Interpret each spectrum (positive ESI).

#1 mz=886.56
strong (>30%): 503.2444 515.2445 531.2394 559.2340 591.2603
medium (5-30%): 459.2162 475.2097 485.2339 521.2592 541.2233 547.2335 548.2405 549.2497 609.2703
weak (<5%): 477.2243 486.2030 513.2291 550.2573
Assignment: Ion formula probably C55H73N4O6+. What was isolated is the M+1 isotope of that ion. (p = 0.62). tR 558 s.

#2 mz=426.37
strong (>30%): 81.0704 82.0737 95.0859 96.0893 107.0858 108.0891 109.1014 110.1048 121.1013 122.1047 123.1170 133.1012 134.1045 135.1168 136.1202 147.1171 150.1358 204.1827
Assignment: Low-mass fragments fit 147.1171 C11H15+, 123.1170 C9H15+, 109.1014 C8H13+, 107.0858 C8H11+, 95.0859 C7H11+, 81.0704 C6H9+. tR 554 s.

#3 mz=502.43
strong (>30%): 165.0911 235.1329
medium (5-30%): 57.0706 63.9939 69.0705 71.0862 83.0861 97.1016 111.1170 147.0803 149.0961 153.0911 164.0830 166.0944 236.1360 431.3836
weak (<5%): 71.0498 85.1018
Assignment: Low-mass fragments fit 149.0961 C10H13O+, 111.1170 C8H15+, 97.1016 C7H13+, 83.0861 C6H11+, 71.0862 C5H11+, 69.0705 C5H9+, 57.0706 C4H9+. tR 634 s.

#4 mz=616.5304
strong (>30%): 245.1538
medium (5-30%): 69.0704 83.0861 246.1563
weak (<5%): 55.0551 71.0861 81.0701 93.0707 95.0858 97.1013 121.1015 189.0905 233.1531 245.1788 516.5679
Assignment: Low-mass fragments fit 83.0861 C6H11+, 69.0704 C5H9+. tR 598 s.

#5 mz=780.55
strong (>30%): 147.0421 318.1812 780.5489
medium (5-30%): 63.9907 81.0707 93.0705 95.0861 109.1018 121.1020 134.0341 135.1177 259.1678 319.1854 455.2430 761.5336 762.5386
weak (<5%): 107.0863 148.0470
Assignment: Low-mass fragments fit 109.1018 C8H13+, 95.0861 C7H11+, 93.0705 C7H9+. tR 526 s.

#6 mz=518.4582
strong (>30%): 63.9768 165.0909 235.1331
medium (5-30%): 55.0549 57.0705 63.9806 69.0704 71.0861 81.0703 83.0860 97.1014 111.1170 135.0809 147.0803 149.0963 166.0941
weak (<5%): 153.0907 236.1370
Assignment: Low-mass fragments fit 149.0963 C10H13O+, 135.0809 C9H11O+, 111.1170 C8H15+, 97.1014 C7H13+, 83.0860 C6H11+, 81.0703 C6H9+, 71.0861 C5H11+, 69.0704 C5H9+, 57.0705 C4H9+, 55.0549 C4H7+. tR 633 s.

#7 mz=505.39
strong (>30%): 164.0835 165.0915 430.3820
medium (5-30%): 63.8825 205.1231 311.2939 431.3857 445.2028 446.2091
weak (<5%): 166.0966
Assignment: Low-mass fragments fit 165.0915 C10H13O2+. tR 591 s.

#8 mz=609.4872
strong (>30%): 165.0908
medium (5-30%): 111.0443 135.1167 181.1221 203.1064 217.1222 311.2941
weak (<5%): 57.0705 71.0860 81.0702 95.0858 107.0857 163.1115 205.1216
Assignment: Low-mass fragments fit 111.0443 C6H7O2+. tR 638 s.

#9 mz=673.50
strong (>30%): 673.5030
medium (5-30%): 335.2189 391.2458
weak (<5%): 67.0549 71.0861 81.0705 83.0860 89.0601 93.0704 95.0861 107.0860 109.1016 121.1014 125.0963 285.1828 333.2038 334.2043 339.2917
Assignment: Low-mass fragments fit 125.0963 C8H13O+, 109.1016 C8H13+, 107.0860 C8H11+, 95.0861 C7H11+, 93.0704 C7H9+, 89.0601 C4H9O2+, 83.0860 C6H11+, 81.0705 C6H9+, 71.0861 C5H11+, 67.0549 C5H7+. tR 519 s.

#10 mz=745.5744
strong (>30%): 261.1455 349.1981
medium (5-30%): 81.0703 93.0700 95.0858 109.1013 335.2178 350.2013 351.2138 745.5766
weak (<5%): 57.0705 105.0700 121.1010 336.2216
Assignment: Low-mass fragments fit 109.1013 C8H13+, 95.0858 C7H11+, 93.0700 C7H9+, 81.0703 C6H9+. tR 617 s.

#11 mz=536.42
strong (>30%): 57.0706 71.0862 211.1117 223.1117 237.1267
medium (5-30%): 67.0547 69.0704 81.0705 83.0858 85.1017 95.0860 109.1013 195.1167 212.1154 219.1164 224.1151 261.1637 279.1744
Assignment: Low-mass fragments fit 109.1013 C8H13+, 95.0860 C7H11+, 85.1017 C6H13+, 83.0858 C6H11+, 81.0705 C6H9+, 71.0862 C5H11+, 69.0704 C5H9+, 67.0547 C5H7+. tR 584 s.

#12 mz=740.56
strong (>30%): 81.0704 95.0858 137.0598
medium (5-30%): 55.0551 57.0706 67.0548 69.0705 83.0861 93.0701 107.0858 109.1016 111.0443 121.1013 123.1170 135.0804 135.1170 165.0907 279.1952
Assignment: Low-mass fragments fit 135.0804 C9H11O+, 123.1170 C9H15+, 111.0443 C6H7O2+, 109.1016 C8H13+, 107.0858 C8H11+, 95.0858 C7H11+, 93.0701 C7H9+, 83.0861 C6H11+, 81.0704 C6H9+, 69.0705 C5H9+, 67.0548 C5H7+. tR 527 s.

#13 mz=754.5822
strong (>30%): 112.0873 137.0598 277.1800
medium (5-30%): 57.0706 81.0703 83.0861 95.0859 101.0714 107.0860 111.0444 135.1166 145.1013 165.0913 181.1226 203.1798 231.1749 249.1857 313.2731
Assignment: Low-mass fragments fit 145.1013 C11H13+, 112.0873 C5H10N3+, 111.0444 C6H7O2+, 107.0860 C8H11+, 101.0714 C4H9N2O+, 95.0859 C7H11+, 83.0861 C6H11+, 81.0703 C6H9+, 57.0706 C4H9+. tR 541 s.

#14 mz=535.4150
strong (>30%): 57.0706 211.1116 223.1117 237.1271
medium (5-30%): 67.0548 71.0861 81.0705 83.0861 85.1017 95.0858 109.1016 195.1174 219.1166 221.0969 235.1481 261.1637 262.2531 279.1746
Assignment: Low-mass fragments fit 109.1016 C8H13+, 95.0858 C7H11+, 85.1017 C6H13+, 83.0861 C6H11+, 81.0705 C6H9+, 71.0861 C5H11+, 67.0548 C5H7+, 57.0706 C4H9+. tR 583 s.

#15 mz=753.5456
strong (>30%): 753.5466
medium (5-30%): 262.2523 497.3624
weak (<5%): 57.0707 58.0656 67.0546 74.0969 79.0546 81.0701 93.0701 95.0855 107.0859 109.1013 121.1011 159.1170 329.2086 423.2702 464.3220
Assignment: Low-mass fragments fit 159.1170 C12H15+, 109.1013 C8H13+, 107.0859 C8H11+, 95.0855 C7H11+, 93.0701 C7H9+, 81.0701 C6H9+, 79.0546 C6H7+, 74.0969 C4H12N+, 67.0546 C5H7+, 58.0656 C3H8N+. tR 618 s.

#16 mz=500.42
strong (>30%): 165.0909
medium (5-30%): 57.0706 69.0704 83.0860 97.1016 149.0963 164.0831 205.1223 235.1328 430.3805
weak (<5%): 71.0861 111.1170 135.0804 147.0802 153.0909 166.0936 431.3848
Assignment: Low-mass fragments fit 149.0963 C10H13O+, 97.1016 C7H13+, 83.0860 C6H11+, 69.0704 C5H9+. tR 632 s.

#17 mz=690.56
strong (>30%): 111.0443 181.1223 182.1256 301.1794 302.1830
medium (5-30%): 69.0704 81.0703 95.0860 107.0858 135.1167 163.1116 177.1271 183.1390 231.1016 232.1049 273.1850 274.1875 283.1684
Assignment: Low-mass fragments fit 163.1116 C11H15O+, 111.0443 C6H7O2+, 107.0858 C8H11+, 95.0860 C7H11+, 81.0703 C6H9+, 69.0704 C5H9+. tR 543 s.

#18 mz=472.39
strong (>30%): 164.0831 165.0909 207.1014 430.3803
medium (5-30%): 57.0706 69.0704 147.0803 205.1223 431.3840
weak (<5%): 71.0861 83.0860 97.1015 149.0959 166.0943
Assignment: Low-mass fragments fit 69.0704 C5H9+, 57.0706 C4H9+. tR 590 s.

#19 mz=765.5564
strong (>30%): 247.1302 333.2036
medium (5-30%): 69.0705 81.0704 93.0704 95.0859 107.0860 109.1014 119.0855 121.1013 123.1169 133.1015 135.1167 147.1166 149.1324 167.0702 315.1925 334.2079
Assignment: Low-mass fragments fit 149.1324 C11H17+, 147.1166 C11H15+, 123.1169 C9H15+, 119.0855 C9H11+, 109.1014 C8H13+, 107.0860 C8H11+, 95.0859 C7H11+, 93.0704 C7H9+, 81.0704 C6H9+, 69.0705 C5H9+. tR 619 s.

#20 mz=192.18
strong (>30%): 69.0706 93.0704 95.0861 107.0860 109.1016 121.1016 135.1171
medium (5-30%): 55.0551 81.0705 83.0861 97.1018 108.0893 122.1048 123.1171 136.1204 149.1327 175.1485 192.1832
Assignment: Unknown. tR 515 s.

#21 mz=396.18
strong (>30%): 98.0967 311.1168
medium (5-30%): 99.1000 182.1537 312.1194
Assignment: [M+H]+ of C18H26N4O4S; best candidate, uncertain: CC(C)CC(=O)N1CCCC(COc2cccc3c2C(N)=NS(=O)(=O)N3)C1. What was isolated is the M+1 isotope of that ion. (p = 0.59). tR 552 s.

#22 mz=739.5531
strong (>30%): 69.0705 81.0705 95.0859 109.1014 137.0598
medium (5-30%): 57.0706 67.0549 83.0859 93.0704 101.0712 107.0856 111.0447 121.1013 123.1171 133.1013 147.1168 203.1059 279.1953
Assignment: Low-mass fragments fit 147.1168 C11H15+, 123.1171 C9H15+, 111.0447 C6H7O2+, 109.1014 C8H13+, 107.0856 C8H11+, 101.0712 C4H9N2O+, 95.0859 C7H11+, 93.0704 C7H9+, 83.0859 C6H11+, 81.0705 C6H9+, 69.0705 C5H9+, 67.0549 C5H7+, 57.0706 C4H9+. tR 526 s.

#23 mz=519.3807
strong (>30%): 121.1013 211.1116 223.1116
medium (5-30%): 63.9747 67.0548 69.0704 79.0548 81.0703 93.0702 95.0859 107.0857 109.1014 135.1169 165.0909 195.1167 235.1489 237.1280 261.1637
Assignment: Low-mass fragments fit 109.1014 C8H13+, 107.0857 C8H11+, 95.0859 C7H11+, 93.0702 C7H9+, 81.0703 C6H9+, 79.0548 C6H7+, 69.0704 C5H9+, 67.0548 C5H7+. tR 537 s.

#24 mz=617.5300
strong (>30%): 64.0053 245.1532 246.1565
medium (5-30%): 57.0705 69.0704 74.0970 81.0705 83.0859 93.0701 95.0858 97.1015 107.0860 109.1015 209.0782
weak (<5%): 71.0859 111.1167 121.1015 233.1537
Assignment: Low-mass fragments fit 109.1015 C8H13+, 107.0860 C8H11+, 97.1015 C7H13+, 95.0858 C7H11+, 93.0701 C7H9+, 83.0859 C6H11+, 81.0705 C6H9+, 74.0970 C4H12N+, 69.0704 C5H9+, 57.0705 C4H9+. tR 599 s.

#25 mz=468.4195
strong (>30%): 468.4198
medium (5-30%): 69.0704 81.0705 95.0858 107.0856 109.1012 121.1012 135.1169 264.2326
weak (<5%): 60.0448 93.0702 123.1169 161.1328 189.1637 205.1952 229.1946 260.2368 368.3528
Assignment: Low-mass fragments fit 161.1328 C12H17+, 123.1169 C9H15+, 109.1012 C8H13+, 107.0856 C8H11+, 95.0858 C7H11+, 93.0702 C7H9+, 81.0705 C6H9+, 69.0704 C5H9+, 60.0448 C2H6NO+. tR 610 s.

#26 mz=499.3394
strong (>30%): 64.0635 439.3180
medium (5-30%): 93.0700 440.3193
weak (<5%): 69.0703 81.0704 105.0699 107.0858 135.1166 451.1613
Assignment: Low-mass fragments fit 93.0700 C7H9+. tR 623 s.

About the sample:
Organism or sample type: Euphorbiaceae
Acquired on: Q-Exactive Plus
Study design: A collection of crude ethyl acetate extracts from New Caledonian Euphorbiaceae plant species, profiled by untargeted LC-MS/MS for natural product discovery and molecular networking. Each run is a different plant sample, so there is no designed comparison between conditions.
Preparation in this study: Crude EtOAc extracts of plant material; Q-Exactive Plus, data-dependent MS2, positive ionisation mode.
Extract: ethyl acetate
Method: Q-Exactive Plus, ddMS2, positive mode
Setting: New Caledonia
Material: plant crude extract
Study: New Caledonian Euphorbiaceae part1
Accession: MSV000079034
